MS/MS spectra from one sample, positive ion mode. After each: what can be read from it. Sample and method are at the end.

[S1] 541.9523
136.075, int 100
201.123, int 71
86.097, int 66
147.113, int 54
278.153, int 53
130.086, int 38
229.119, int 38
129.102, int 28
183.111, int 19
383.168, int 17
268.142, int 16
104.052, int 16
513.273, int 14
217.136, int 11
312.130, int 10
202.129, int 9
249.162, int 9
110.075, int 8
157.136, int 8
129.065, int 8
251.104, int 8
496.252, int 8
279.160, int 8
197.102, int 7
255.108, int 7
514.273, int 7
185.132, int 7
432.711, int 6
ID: Low-mass fragments fit 147.113 C6H15N2O2+, 130.086 C6H12NO2+, 129.102 C6H13N2O+, 129.065 C5H9N2O2+, 86.097 C5H12N+. Often a marker: 86.097 (leucine or isoleucine immonium); isomers are possible. No formula scored well. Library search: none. Retention 257 s.

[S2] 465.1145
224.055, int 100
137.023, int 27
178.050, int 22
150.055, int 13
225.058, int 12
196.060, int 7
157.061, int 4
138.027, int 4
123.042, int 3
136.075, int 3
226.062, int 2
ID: Tentatively 2,3-dihydroxy-N-benzoylserine dimer, O=C(NC(COC(=O)C(CO)NC(=O)c1cccc(O)c1O)C(=O)O)c1cccc(O)c1O (C20H20N2O11, [M+H]+). Confidence 0.57. Retention 220 s.
Candidates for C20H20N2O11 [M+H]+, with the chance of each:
2,3-dihydroxy-N-benzoylserine dimer, O=C(NC(COC(=O)C(CO)NC(=O)c1cccc(O)c1O)C(=O)O)c1cccc(O)c1O: 57%
none of these: 43%
Peaks:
137.023: C7H5O3+
150.055: C8H8NO2+
157.061: C6H9N2O3+
178.050: C9H8NO3+
196.060: C9H10NO4+
224.055: C10H10NO5+

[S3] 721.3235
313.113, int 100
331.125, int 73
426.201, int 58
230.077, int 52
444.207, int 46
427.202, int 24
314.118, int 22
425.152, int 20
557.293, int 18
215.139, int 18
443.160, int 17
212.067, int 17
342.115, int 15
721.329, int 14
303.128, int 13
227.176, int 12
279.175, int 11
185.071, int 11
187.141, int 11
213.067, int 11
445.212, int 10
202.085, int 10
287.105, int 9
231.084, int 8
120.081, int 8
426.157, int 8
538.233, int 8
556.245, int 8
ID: Low-mass fragments fit 120.081 C8H10N+. No formula scored well. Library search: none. Retention 252 s.

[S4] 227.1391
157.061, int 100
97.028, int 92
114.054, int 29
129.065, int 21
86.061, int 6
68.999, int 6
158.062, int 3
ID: Tentatively pentobarbital, CCCC(C)C1(CC)C(=O)NC(=O)NC1=O (C11H18N2O3, [M+H]+). Confidence 0.58. Retention 283 s.
Candidates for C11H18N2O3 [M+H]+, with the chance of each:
pentobarbital, CCCC(C)C1(CC)C(=O)NC(=O)NC1=O: 58%
5-ethyl-5-pentan-3-yl-1,3-diazinane-2,4,6-trione, CCC(CC)C1(CC)C(=O)NC(=O)NC1=O: 6%
Amobarbital, CCC1(CCC(C)C)C(=O)N=C(O)NC1=O: 6%
5-ethyl-1-pentan-2-yl-1,3-diazinane-2,4,6-trione, CCCC(C)N1C(=O)NC(=O)C(CC)C1=O: 5%
none of these: 25%
Peaks:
86.061: C4H8NO+
97.028: C5H5O2+
114.054: C5H8NO2+
157.061: C6H9N2O3+ (loss of C5H10)

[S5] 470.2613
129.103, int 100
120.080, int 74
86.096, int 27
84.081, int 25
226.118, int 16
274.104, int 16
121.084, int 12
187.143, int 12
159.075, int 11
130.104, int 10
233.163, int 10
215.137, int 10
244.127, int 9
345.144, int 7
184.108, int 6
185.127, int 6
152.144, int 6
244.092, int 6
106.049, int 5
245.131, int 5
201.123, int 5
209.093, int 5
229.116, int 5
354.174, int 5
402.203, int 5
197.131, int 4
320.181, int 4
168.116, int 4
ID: Low-mass fragments fit 152.144 C10H18N+, 129.103 C6H13N2O+, 86.096 C5H12N+, 84.081 C5H10N+. Often a marker: 86.096 (leucine or isoleucine immonium), 84.081 (lysine or pipecolate immonium); isomers are possible. No formula scored well. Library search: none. Retention 223 s.

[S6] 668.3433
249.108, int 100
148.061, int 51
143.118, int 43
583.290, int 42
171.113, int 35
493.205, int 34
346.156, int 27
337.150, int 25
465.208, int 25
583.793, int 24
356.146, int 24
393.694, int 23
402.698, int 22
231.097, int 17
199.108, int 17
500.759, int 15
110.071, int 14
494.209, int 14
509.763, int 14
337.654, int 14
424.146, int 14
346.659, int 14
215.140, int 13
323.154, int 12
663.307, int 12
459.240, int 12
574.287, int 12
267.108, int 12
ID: Low-mass fragments fit 171.113 C8H15N2O2+, 148.061 C5H10NO4+, 110.071 C5H8N3+. No formula scored well. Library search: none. Retention 219 s.

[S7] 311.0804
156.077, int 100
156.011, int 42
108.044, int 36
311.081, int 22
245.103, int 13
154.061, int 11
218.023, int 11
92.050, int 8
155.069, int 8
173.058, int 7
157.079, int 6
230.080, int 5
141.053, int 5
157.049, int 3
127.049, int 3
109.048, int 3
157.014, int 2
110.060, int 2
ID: [M+H]+ of C12H14N4O4S, probably Sulfadimethoxine, COc1cc(NS(=O)(=O)c2ccc(N)cc2)nc(OC)n1. Confidence 0.79. Retention 259 s.
Candidates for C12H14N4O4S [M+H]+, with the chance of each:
Sulfadimethoxine, COc1cc(NS(=O)(=O)c2ccc(N)cc2)nc(OC)n1: 79%
sulphamoprine, COc1cc(OC)nc(NS(=O)(=O)c2ccc(N)cc2)n1: 9%
Sulfadoxine, COc1ncnc(NS(=O)(=O)c2ccc(N)cc2)c1OC: 5%
none of these: 7%
Peaks:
92.050: C6H6N+ (*c1ccc(N)cc1)
108.044: C6H6NO+
154.061: C6H8N3O2+ (*Nc1cc(OC)nc(OC)n1)
156.011: C6H6NO2S+ (*S(=O)(=O)c1ccc(N)cc1)
156.077: C6H10N3O2+ (*Nc1cc(OC)nc(OC)n1)
218.023: C6H8N3O4S+ (*S(=O)(=O)Nc1cc(OC)nc(OC)n1)
245.103: C12H13N4O2+ (loss of H2O2S)
311.081: C12H15N4O4S+ (precursor)

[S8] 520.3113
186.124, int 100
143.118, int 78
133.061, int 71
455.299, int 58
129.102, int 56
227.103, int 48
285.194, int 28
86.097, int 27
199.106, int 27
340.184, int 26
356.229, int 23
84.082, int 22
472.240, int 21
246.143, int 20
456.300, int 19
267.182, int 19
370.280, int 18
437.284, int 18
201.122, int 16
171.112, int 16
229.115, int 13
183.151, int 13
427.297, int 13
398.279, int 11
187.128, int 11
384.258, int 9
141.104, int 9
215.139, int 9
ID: Low-mass fragments fit 143.118 C7H15N2O+. No formula scored well. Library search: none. Retention 223 s.

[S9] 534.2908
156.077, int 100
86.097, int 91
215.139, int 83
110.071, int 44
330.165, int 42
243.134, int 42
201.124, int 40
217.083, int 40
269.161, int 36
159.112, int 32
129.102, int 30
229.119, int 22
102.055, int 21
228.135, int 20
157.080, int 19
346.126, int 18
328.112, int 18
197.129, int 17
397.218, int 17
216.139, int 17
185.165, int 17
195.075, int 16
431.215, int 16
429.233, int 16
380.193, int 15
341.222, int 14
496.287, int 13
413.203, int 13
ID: Low-mass fragments fit 129.102 C6H13N2O+, 110.071 C5H8N3+, 102.055 C4H8NO2+, 86.097 C5H12N+. Often a marker: 110.071 (histidine immonium), 86.097 (leucine or isoleucine immonium); isomers are possible. No formula scored well. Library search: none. Retention 224 s.

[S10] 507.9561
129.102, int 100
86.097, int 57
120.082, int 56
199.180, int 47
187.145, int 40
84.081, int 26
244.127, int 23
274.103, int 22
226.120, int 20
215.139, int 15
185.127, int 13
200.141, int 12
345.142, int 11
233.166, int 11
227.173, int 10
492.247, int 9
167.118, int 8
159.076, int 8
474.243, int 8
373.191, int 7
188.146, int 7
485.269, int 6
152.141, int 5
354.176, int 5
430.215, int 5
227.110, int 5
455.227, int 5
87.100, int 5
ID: Low-mass fragments fit 167.118 C9H15N2O+, 159.076 C6H11N2O3+, 86.097 C5H12N+, 84.081 C5H10N+. Often a marker: 86.097 (leucine or isoleucine immonium), 84.081 (lysine or pipecolate immonium); isomers are possible. No formula scored well. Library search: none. Retention 241 s.

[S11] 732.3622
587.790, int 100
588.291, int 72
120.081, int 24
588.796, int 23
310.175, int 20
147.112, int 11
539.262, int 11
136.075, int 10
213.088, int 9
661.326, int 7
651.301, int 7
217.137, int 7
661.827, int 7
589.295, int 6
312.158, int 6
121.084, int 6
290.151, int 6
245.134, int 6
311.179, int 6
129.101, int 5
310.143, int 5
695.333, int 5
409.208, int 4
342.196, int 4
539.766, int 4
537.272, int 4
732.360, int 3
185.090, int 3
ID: Low-mass fragments fit 147.112 C6H15N2O2+, 136.075 C8H10NO+, 120.081 C8H10N+. Often a marker: 120.081 (phenylalanine immonium); isomers are possible. No formula scored well. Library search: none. Retention 239 s.

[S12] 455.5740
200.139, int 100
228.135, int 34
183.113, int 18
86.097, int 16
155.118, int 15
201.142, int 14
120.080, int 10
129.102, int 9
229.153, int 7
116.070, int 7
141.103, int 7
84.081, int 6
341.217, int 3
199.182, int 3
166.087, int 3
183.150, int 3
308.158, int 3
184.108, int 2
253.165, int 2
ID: Low-mass fragments fit 155.118 C8H15N2O+, 141.103 C7H13N2O+, 120.080 C8H10N+, 116.070 C5H10NO2+, 86.097 C5H12N+, 84.081 C5H10N+. Often a marker: 86.097 (leucine or isoleucine immonium); isomers are possible. No formula scored well. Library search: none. Retention 221 s.

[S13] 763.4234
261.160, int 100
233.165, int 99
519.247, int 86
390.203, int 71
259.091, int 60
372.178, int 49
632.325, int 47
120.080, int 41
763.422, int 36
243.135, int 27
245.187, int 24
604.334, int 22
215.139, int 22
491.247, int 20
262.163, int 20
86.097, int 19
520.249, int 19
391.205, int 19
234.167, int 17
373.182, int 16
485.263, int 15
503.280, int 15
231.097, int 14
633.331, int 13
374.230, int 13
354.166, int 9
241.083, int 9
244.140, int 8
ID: Ion C37H59N6O11+, likely [M+H]+ of C37H58N6O11; structure open. Class: Carboxylic acids and derivatives. Confidence 0.86. Retention 273 s.
Peaks:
86.097: C5H12N+
120.080: C8H10N+
215.139: C10H19N2O3+
233.165: C14H21N2O+
259.091: C8H13N5O5+•
261.160: C15H21N2O2+
354.166: C16H24N3O6+
390.203: C20H28N3O5+
485.263: C27H37N2O6+
604.334: C30H46N5O8+
763.422: C37H59N6O11+ (precursor)

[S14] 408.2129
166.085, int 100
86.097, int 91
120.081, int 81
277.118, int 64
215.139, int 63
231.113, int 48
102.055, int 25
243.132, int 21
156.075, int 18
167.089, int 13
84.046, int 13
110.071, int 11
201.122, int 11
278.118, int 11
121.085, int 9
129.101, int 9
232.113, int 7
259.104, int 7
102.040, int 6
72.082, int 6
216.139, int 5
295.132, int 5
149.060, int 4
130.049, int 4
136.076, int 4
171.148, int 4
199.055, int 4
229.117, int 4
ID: Ion C20H30N3O6+, likely [M+H]+ of C20H29N3O6; structure open. Confidence 0.99. Retention 221 s.
Candidates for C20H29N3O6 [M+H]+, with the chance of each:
Ile-Glu-Phe, CCC(C)C(N)C(=O)NC(CCC(=O)O)C(=O)NC(Cc1ccccc1)C(=O)O: 17%
Leu-Glu-Phe, CC(C)CC(N)C(=O)NC(CCC(=O)O)C(=O)NC(Cc1ccccc1)C(=O)O: 13%
none of these: 70%
Peaks:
72.082: C4H10N+
86.097: C5H12N+
102.055: C4H8NO2+
110.071: C5H8N3+
120.081: C8H10N+
130.049: C5H8NO3+
136.076: C8H10NO+
149.060: C9H9O2+
166.085: C9H12NO2+
215.139: C10H19N2O3+
231.113: C13H15N2O2+
277.118: C14H17N2O4+
278.118: C18H16NO2+
295.132: C19H19O3+

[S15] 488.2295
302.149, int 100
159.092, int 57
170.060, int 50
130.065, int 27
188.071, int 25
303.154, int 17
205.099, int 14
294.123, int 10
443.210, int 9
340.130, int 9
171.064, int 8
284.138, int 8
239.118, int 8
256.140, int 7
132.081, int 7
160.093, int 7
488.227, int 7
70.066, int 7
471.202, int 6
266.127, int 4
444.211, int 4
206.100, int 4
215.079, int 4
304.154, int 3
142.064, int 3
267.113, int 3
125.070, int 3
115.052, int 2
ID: Likely NC(Cc1c[nH]c2ccccc12)C(=O)N1CCCC1C(=O)NC(Cc1c[nH]c2ccccc12)C(=O)O or a close isomer (C27H29N5O4, [M+H]+). Confidence 0.74. Retention 263 s.
Candidates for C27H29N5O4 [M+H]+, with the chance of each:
NC(Cc1c[nH]c2ccccc12)C(=O)N1CCCC1C(=O)NC(Cc1c[nH]c2ccccc12)C(=O)O: 74%
none of these: 26%
Peaks:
70.066: C4H8N+
130.065: C9H8N+
132.081: C9H10N+
159.092: C10H11N2+
170.060: C11H8NO+
188.071: C11H10NO2+
239.118: C15H15N2O+
256.140: C10H18N5O3+
284.138: C16H18N3O2+
294.123: C17H16N3O2+
302.149: C16H20N3O3+
340.130: C18H18N3O4+
443.210: C26H27N4O3+ (loss of CH3NO)
471.202: C27H27N4O4+ (loss of NH3)
488.227: C27H30N5O4+ (precursor)

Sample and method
Source given for the study: food metagenome
Acquired on: maXis
Sample: material: ground meat; strain: Empire brand, raised without antibiotics; extract: ethanol-water (19:1); method: C18 RP-UHPLC, positive ESI, maXis Impact
Data set: Sytem wide MS class 2018 Food group 1 meat
